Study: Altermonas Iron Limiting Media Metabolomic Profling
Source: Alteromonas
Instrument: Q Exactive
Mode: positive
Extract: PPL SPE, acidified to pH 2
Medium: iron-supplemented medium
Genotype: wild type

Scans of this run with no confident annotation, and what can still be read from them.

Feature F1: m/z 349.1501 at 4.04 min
{"mz": [132.048, 142.086, 149.074, 190.061, 200.046, 208.072, 218.056, 219.116, 236.067, 285.135, 303.145, 331.139, 331.170, 349.149], "i": [6, 69, 9, 27, 76, 23, 26, 50, 22, 62, 52, 100, 17, 48], "ion": ["", "C7H12NO2+", "", "C9H8N3O2+", "C10H6N3O2+", "C9H10N3O3+", "C10H8N3O3+", "", "C10H10N3O4+", "C15H17N4O2+ loss of CH2O2 + H2O", "C15H19N4O3+ loss of CH2O2", "C16H19N4O4+ loss of H2O", "", "C16H21N4O5+ (precursor)"]}
Tentative composition C16H21N4O5+.

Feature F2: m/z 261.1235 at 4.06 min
{"mz": [86.061, 86.097, 114.055, 120.081, 136.076, 147.055, 160.112, 170.096, 187.123, 188.107, 215.118, 233.129, 243.113, 261.124], "i": [16, 12, 9, 100, 10, 4, 7, 5, 34, 5, 55, 7, 25, 70], "ion": ["C4H8NO+", "C5H12N+", "C5H8NO2+", "C8H10N+", "C8H10NO+", "C8H7N2O+", "C11H14N+", "C12H12N+ loss of C2H5NO3", "C12H15N2+ loss of C2H2O3", "C12H14NO+ loss of C2H3NO2", "C13H15N2O+ loss of CH2O2", "C13H17N2O2+ loss of CO", "C14H15N2O2+ loss of H2O", "C14H17N2O3+ (precursor)"]}
[M+H]+ of C14H16N2O3; probably cyclo(-L-Phe-D-6-Hyp), O=C1C(Cc2ccccc2)N=C(O)C2(O)CCCN12 or a near isomer. Class: Carboxylic acids and derivatives.
Structure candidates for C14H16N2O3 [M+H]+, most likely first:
  cyclo(Phe-4-Hyp), O=C1C(Cc2ccccc2)N=C(O)C2CC(O)CN12 (0.30)
  cyclo(-L-Phe-D-6-Hyp), O=C1C(Cc2ccccc2)N=C(O)C2(O)CCCN12 (0.22)
  O=C1NC(Cc2ccccc2)C(=O)N2CCC(O)C12 (0.08)
  3S-hydroxylcyclo(S-Pro-S-Phe), O=C1NC(Cc2ccccc2)C(=O)N2C(O)CCC12 (0.06)
  not listed (0.34)

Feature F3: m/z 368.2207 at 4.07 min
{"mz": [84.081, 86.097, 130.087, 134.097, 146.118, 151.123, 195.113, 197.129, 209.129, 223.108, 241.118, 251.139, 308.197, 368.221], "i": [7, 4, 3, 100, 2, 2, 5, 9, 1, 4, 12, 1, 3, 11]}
Small ions: 134.097 C9H12N+, 84.081 C5H10N+. No confident formula. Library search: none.

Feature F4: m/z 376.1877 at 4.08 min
{"mz": [81.034, 100.040, 120.081, 124.076, 152.071, 170.081, 180.066, 180.102, 197.092, 202.086, 262.107, 277.155, 299.139, 359.160], "i": [3, 3, 5, 32, 25, 3, 11, 5, 6, 2, 2, 12, 7, 100], "ion": ["", "", "C8H10N+", "C7H10NO+", "C8H10NO2+", "", "C9H10NO3+", "C10H14NO2+", "C9H13N2O3+", "", "", "C15H21N2O3+ loss of C4H5NO2", "C17H19N2O3+ loss of C2H7NO2", "C19H23N2O5+ loss of NH3"]}
Ion C19H26N3O5+, likely [M+H]+ of C19H25N3O5; structure open.
Structure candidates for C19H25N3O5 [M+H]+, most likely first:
  COC(=O)C(Cc1ccccc1)NC(=O)C1CCCN1C(=O)CCC(N)=O (in silico) (0.12)
  not listed (0.88)

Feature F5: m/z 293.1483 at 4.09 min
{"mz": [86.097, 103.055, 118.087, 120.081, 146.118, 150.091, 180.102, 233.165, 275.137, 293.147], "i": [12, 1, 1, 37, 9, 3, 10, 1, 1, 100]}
Small ions: 150.091 C9H12NO+, 146.118 C7H16NO2+, 120.081 C8H10N+, 86.097 C5H12N+. Often a marker: 120.081 (phenylalanine immonium), 86.097 (leucine or isoleucine immonium); isomers are possible. No confident formula. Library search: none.

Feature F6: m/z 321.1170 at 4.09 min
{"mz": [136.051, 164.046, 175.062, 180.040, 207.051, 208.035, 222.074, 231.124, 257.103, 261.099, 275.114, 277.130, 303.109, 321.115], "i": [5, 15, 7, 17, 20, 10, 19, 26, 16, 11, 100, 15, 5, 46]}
Tentative formulas, best first: C13H21O9+ (40% of fragment height). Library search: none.

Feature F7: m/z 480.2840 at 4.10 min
{"mz": [86.097, 149.108, 176.118, 177.103, 195.113, 204.113, 248.176, 289.203, 294.182, 321.193, 332.161, 335.208, 363.203, 480.283], "i": [4, 19, 44, 8, 4, 8, 6, 14, 21, 19, 7, 100, 3, 32], "ion": ["C5H12N+", "C9H13N2+", "C10H14N3+", "C10H13N2O+", "C10H15N2O2+", "C11H14N3O+", "C14H22N3O+", "", "C15H24N3O3+", "C16H25N4O3+", "C17H22N3O4+", "C17H27N4O3+", "", "C23H38N5O6+ (precursor)"]}
Tentative composition C23H38N5O6+.

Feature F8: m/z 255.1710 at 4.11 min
{"mz": [86.097, 110.060, 112.076, 140.144, 142.087, 182.154, 195.113, 195.150, 213.160, 214.163, 223.109, 223.144, 227.176, 255.170], "i": [85, 21, 9, 9, 16, 9, 26, 100, 13, 63, 18, 28, 10, 83], "ion": ["C5H12N+", "C6H8NO+", "C6H10NO+", "C9H18N+", "C7H12NO2+", "C11H20NO+ loss of C2H3NO2", "C10H15N2O2+ loss of C3H8O", "C11H19N2O+ loss of C2H4O2", "C11H21N2O2+ loss of C2H2O", "", "", "C12H19N2O2+ loss of CH4O", "C12H23N2O2+ loss of CO", "C13H23N2O3+ (precursor)"]}
Tentative composition C13H23N2O3+. This ion alone may not settle the call.

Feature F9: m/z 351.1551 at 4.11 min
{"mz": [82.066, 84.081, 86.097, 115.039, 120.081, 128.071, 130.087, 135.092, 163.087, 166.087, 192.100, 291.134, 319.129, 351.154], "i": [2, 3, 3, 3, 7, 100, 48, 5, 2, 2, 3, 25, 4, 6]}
Neutral losses: C2H4O2 to 291.134. Tentative formulas, best first: C17H23N2O6+ (97% of fragment height). Top candidate: [M+H]+ of C17H22N2O6. Under C17H23N2O6+: peaks explained: 319.129 C16H19N2O5+, 291.134 C15H19N2O4+, 135.092 C8H11N2+, 130.087 C6H12NO2+, 128.071 C6H10NO2+, 120.081 C8H10N+. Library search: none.

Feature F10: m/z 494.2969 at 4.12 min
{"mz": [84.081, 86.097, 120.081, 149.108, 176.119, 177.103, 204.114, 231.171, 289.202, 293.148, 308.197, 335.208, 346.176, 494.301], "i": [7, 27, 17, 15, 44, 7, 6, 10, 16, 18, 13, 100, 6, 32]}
Small ions: 149.108 C9H13N2+, 120.081 C8H10N+, 86.097 C5H12N+, 84.081 C5H10N+. Often a marker: 120.081 (phenylalanine immonium), 86.097 (leucine or isoleucine immonium); isomers are possible. Tentative formulas, best first: C24H40N5O6+ (100% of fragment height). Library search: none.

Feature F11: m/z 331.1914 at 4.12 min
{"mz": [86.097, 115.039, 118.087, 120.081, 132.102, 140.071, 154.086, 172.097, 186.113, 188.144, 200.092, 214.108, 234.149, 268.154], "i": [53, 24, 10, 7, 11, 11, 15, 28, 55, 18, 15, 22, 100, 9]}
Small ions: 154.086 C8H12NO2+, 140.071 C7H10NO2+, 132.102 C6H14NO2+, 120.081 C8H10N+, 118.087 C5H12NO2+, 115.039 C5H7O3+, 86.097 C5H12N+. Often a marker: 86.097 (leucine or isoleucine immonium); isomers are possible. No confident formula. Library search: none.

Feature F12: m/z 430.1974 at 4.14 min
{"mz": [86.097, 120.081, 137.071, 168.066, 193.134, 221.129, 236.140, 237.123, 243.113, 271.106, 287.139, 331.129, 333.145, 430.195], "i": [6, 6, 6, 7, 13, 12, 7, 91, 19, 24, 9, 6, 13, 100], "ion": ["C5H12N+", "C8H10N+", "C7H9N2O+", "C8H10NO3+", "C11H17N2O+", "C12H17N2O2+", "C12H18N3O2+", "C12H17N2O3+", "C14H15N2O2+", "C12H17NO6+•", "C16H19N2O3+", "C17H19N2O5+ loss of C5H9NO", "C17H21N2O5+ loss of C5H7NO", "C22H28N3O6+ (precursor)"]}
Tentative composition C22H28N3O6+. This scan alone may not settle the call.

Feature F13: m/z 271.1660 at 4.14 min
{"mz": [86.097, 98.061, 112.076, 126.055, 130.086, 140.070, 158.118, 172.076, 200.071, 211.144, 225.103, 239.139, 243.170, 271.164], "i": [2, 100, 2, 67, 11, 2, 2, 6, 4, 47, 2, 4, 2, 1], "ion": ["", "C5H8NO+", "", "C6H8NO2+", "C6H12NO2+", "", "", "C11H10NO+ loss of C2H13NO3", "", "C11H19N2O2+ loss of C2H4O2", "", "", "", "C13H23N2O4+ (precursor)"]}
Tentative composition C13H23N2O4+. This ion alone may not settle the call.

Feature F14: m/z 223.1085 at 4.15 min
{"mz": [94.029, 120.081, 123.092, 130.050, 130.086, 163.050, 164.034, 177.139, 180.102, 191.082, 195.113, 195.149, 205.134, 223.109], "i": [58, 45, 57, 30, 35, 15, 45, 100, 19, 15, 78, 14, 39, 59], "ion": ["C5H4NO+", "C8H10N+", "C7H11N2+", "C5H8NO3+ loss of C6H7N", "C6H12NO2+ loss of C5H3NO", "C8H7N2O2+ loss of C3H8O", "C8H6NO3+ loss of C3H9N", "", "C10H14NO2+ loss of HNCO", "C10H11N2O2+ loss of CH4O", "C10H15N2O2+ loss of CO", "", "", "C11H15N2O3+ (precursor)"]}
Tentative composition C11H15N2O3+. This scan alone may not settle the call.

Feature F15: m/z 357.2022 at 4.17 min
{"mz": [86.097, 114.055, 120.081, 130.087, 136.076, 164.107, 180.102, 198.113, 208.097, 226.108, 240.124, 293.186, 311.197, 339.192], "i": [23, 12, 11, 10, 30, 13, 49, 24, 16, 67, 14, 47, 13, 100], "ion": ["C5H12N+", "C5H8NO2+", "C8H10N+", "C6H12NO2+", "C8H10NO+", "C10H14NO+", "C10H14NO2+", "C10H16NO3+", "C11H14NO3+", "C11H16NO4+", "C12H18NO4+", "C16H25N2O3+ loss of CH2O2 + H2O", "C16H27N2O4+ loss of CH2O2", "C17H27N2O5+ loss of H2O"]}
Ion C17H29N2O6+, likely [M+H]+ of C17H28N2O6; structure open. Class: Carboxylic acids and derivatives. This scan alone may not settle the call.

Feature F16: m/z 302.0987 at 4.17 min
{"mz": [117.070, 120.081, 142.063, 155.032, 158.060, 159.064, 173.060, 202.084, 215.118, 241.097, 242.101, 261.123, 261.159, 302.099], "i": [2, 5, 4, 31, 5, 8, 2, 5, 2, 5, 32, 4, 2, 100], "ion": ["C9H9+", "C8H10N+", "C8H9NNa+", "C5H8NaO4+", "C10H8NO+", "C5H12NaO4+", "C11H9O2+", "C10H13NNaO2+", "", "", "", "", "", "C14H17NNaO5+ (precursor)"]}
Tentative composition C14H17NNaO5+. This ion alone may not settle the call.

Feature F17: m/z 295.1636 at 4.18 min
{"mz": [86.097, 104.071, 120.081, 136.076, 164.071, 166.086, 182.079, 196.095, 249.121, 249.164, 254.079, 263.100, 277.154, 295.163], "i": [7, 5, 13, 9, 3, 6, 38, 7, 5, 3, 9, 4, 4, 100], "ion": ["C5H12N+", "C4H10NO2+", "C8H10N+", "C8H10NO+", "", "C9H12NO2+", "C7H13NNaO3+", "C8H15NNaO3+ loss of C5H9NO", "C11H18N2NaO3+ loss of C2H6O", "", "", "", "", "C13H24N2NaO4+ (precursor)"]}
Ion C13H24N2NaO4+, likely [M+Na]+ of C13H24N2O4; structure open. Class: Carboxylic acids and derivatives.

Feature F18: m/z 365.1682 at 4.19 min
{"mz": [86.097, 116.071, 120.081, 121.085, 192.102, 206.116, 216.041, 252.084, 265.152, 268.115, 324.108, 333.144, 348.161, 365.167], "i": [3, 3, 17, 11, 3, 3, 7, 21, 35, 6, 5, 3, 3, 100], "ion": ["C5H12N+", "C5H10NO2+", "C8H10N+", "", "C11H14NO2+", "C10H17NNaO2+", "", "C10H15NNaO5+", "C12H22N2NaO3+", "C11H19NNaO5+ loss of C5H7NO", "", "", "", "C16H26N2NaO6+ (precursor)"]}
Ion C16H26N2NaO6+, likely [M+Na]+ of C16H26N2O6; structure open. Class: Carboxylic acids and derivatives. This ion alone may not settle the call.

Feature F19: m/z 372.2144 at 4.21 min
{"mz": [86.061, 86.097, 114.055, 116.071, 128.071, 130.087, 167.118, 195.112, 209.129, 213.124, 227.139, 229.155, 241.118, 255.134], "i": [7, 12, 3, 6, 73, 19, 4, 2, 5, 18, 100, 9, 9, 35], "ion": ["C4H8NO+", "C5H12N+", "", "C5H10NO2+", "C6H10NO2+", "C6H12NO2+", "", "", "C11H17N2O2+", "C10H17N2O3+", "C11H19N2O3+", "C11H21N2O3+", "C11H17N2O4+", "C12H19N2O4+"]}
Ion C17H30N3O6+, likely [M+H]+ of C17H29N3O6; structure open.

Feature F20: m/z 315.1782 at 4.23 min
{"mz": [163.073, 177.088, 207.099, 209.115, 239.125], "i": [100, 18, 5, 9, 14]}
Tentative formulas, best first: C14H28NaO6+ (72% of fragment height). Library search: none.

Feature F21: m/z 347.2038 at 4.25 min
{"mz": [163.073, 177.088, 207.099, 209.115, 239.125, 283.151, 285.167, 315.177], "i": [100, 16, 8, 10, 42, 1, 2, 2], "ion": ["C6H7N6+", "C7H9N6+", "", "", "", "", "", ""]}
Tentatively COCNc1nc(N(COC)COC)nc(N(COC)COC)n1 (C13H26N6O5, [M+H]+). Class: Triazines.
Structure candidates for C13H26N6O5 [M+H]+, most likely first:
  COCNc1nc(N(COC)COC)nc(N(COC)COC)n1 (0.69)
  not listed (0.31)

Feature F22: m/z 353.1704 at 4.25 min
{"mz": [107.086, 164.107, 176.107, 178.123, 194.118, 208.133, 210.112, 220.170, 254.139, 266.175, 279.207, 307.165, 307.202, 353.168], "i": [18, 47, 11, 26, 61, 11, 12, 39, 27, 27, 13, 24, 100, 50], "ion": ["C8H11+", "C10H14NO+", "C11H14NO+", "C11H16NO+", "C11H16NO2+", "C12H18NO2+", "C11H16NO3+", "C14H22NO+", "C13H20NO4+ loss of C4H5NO2", "C15H24NO3+ loss of C2HNO3", "", "C16H23N2O4+ loss of CH2O2", "", "C17H25N2O6+ (precursor)"]}
Tentative composition C17H25N2O6+. This scan alone may not settle the call.

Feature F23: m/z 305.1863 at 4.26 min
{"mz": [86.097, 98.061, 102.055, 112.076, 112.112, 120.081, 126.055, 130.123, 140.071, 146.097, 158.118, 232.095, 245.129, 305.186], "i": [6, 36, 8, 4, 22, 27, 22, 5, 3, 9, 100, 2, 11, 12], "ion": ["C5H12N+", "C5H8NO+", "C4H8NO2+", "C6H10NO+", "C7H14N+", "C8H10N+", "C6H8NO2+", "C7H16NO+", "", "C10H12N+", "C8H16NO2+", "", "C14H17N2O2+ loss of C3H8O", "C17H25N2O3+ (precursor)"]}
Ion formula C17H25N2O3+; adduct and structure open. Class: Carboxylic acids and derivatives. This scan alone may not settle the call.
Structure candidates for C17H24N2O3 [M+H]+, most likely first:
  CC(C)CC(NC(C)C(=O)N1CCc2ccccc21)C(=O)O (in silico) (0.07)
  Ethylaminobenzylmethylcarbonyl group, CCCCC(C(=O)O)N1CCNC(Cc2ccccc2)C1=O (0.06)
  not listed (0.87)

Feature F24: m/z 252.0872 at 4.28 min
{"mz": [86.097, 98.061, 120.081, 121.029, 144.044, 162.055, 170.060, 174.055, 183.149, 192.102, 198.055, 211.144, 216.066, 234.076], "i": [20, 4, 31, 6, 6, 8, 10, 4, 5, 15, 60, 100, 54, 38], "ion": ["", "C5H8NO+", "C8H10N+", "C7H5O2+", "C9H6NO+", "C9H8NO2+ loss of C3H6O3", "C11H8NO+ loss of CH6O4", "C10H8NO2+ loss of C2H6O3", "", "", "C12H8NO2+ loss of 3 H2O", "", "C12H10NO3+ loss of 2 H2O", "C12H12NO4+ loss of H2O"]}
Tentative composition C12H14NO5+.

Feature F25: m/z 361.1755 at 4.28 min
{"mz": [86.061, 86.097, 121.065, 136.076, 152.107, 154.123, 198.113, 202.087, 216.102, 230.118, 248.094, 315.171, 344.186, 361.175], "i": [3, 16, 5, 9, 21, 6, 4, 100, 8, 3, 3, 11, 4, 10], "ion": ["", "C5H12N+", "C8H9O+", "C8H10NO+", "C9H14NO+", "C9H16NO+", "", "C12H12NO2+", "C13H14NO2+", "", "", "C18H23N2O3+ loss of CH2O2", "", "C19H25N2O5+ (precursor)"]}
Ion C19H25N2O5+, likely [M+H]+ of C19H24N2O5; structure open.

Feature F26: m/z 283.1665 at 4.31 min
{"mz": [84.045, 86.097, 110.097, 116.071, 118.087, 138.091, 140.107, 156.102, 166.086, 166.123, 177.088, 184.097, 237.160, 283.165], "i": [4, 3, 10, 3, 7, 100, 27, 30, 8, 4, 8, 31, 6, 49], "ion": ["C4H6NO+", "", "C7H12N+", "", "C5H12NO2+", "C8H12NO+", "C8H14NO+", "C8H14NO2+", "C9H12NO2+", "C10H16NO+", "", "C9H14NO3+ loss of C5H9NO", "C13H21N2O2+ loss of CH2O2", "C14H23N2O4+ (precursor)"]}
Tentative composition C14H23N2O4+. This scan alone may not settle the call.

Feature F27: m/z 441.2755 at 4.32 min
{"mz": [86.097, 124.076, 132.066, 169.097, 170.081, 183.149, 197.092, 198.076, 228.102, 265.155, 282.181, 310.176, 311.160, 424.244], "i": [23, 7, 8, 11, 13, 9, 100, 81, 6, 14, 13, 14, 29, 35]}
Small ions: 169.097 C8H13N2O2+, 132.066 C5H10NO3+, 124.076 C7H10NO+, 86.097 C5H12N+. Often a marker: 86.097 (leucine or isoleucine immonium); isomers are possible. No confident formula. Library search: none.

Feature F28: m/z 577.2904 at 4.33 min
{"mz": [166.053, 195.149, 225.160, 239.176, 241.155, 253.155, 265.122, 267.170, 269.150, 285.181, 340.223, 368.218, 384.250, 418.201], "i": [100, 42, 100, 37, 91, 35, 25, 38, 34, 27, 63, 46, 30, 54], "ion": ["C11H6N2+•", "C11H19N2O+", "C12H21N2O2+", "C13H23N2O2+", "C12H21N2O3+", "C13H21N2O3+", "C18H17O2+", "C14H23N2O3+", "C13H21N2O4+", "C14H25N2O4+", "C17H30N3O4+", "C18H30N3O5+", "C19H34N3O5+", "C26H28NO4+"]}
Tentative composition C28H41N4O9+. This ion alone may not settle the call.

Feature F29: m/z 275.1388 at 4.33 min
{"mz": [86.097, 100.076, 120.081, 134.060, 153.066, 160.112, 170.097, 187.123, 215.118, 229.134, 234.110, 243.113, 247.144, 275.139], "i": [5, 13, 9, 5, 5, 14, 8, 69, 100, 4, 28, 50, 15, 40], "ion": ["C5H12N+", "C5H10NO+", "C8H10N+", "C8H8NO+", "C7H9N2O2+", "C11H14N+", "C12H12N+", "C12H15N2+ loss of C3H4O3", "C13H15N2O+ loss of C2H4O2", "C14H17N2O+ loss of CH2O2", "", "C14H15N2O2+ loss of CH4O", "C14H19N2O2+ loss of CO", "C15H19N2O3+ (precursor)"]}
[M+H]+ of C15H18N2O3; a weak lead is Gallaecimonamide C, COC12CCCN1C(=O)C(Cc1ccccc1)NC2=O or something close to it. Class: Carboxylic acids and derivatives.
Structure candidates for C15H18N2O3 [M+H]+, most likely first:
  Gallaecimonamide C, COC12CCCN1C(=O)C(Cc1ccccc1)NC2=O (0.51)
  COC(=O)C1CCC2NC(Cc3ccccc3)C(=O)N21 (0.03)
  not listed (0.46)
